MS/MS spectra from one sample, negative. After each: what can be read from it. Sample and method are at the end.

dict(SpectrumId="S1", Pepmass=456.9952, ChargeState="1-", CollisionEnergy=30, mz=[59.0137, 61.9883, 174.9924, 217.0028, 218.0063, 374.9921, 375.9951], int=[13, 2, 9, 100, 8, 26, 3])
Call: Reads as metal adduct ion. (p = 0.57). Retention time: 13.7 min.

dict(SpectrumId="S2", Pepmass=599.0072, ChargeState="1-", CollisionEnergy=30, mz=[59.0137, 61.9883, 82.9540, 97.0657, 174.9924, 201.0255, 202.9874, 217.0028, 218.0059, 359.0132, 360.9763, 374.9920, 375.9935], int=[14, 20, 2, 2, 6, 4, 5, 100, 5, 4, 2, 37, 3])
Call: Fragments with one fitting formula: 59.0137 C2H3O2-. Tentative formulas, best first: C16H17N4O17P2- 0.36. Retention time: 13.7 min.

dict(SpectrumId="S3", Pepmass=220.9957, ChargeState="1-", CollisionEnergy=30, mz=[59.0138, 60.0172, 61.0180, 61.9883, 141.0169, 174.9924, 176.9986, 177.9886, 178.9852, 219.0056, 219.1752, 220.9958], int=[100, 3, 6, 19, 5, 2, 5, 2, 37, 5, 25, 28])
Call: Losses from the precursor: C2H2O to 178.9852. Fragments with one fitting formula: 59.0138 C2H3O2-. Retention time: 13.7 min.

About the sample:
Mass spectrometer: Thermo Q Exactive Orbitrap
This injection: run type: pooled QC; material: Blood (serum); chromatography: Reversed phase; ACQUITY UPLC BEH C18 (50 x 2.1 mm, 1.7 µm)
Data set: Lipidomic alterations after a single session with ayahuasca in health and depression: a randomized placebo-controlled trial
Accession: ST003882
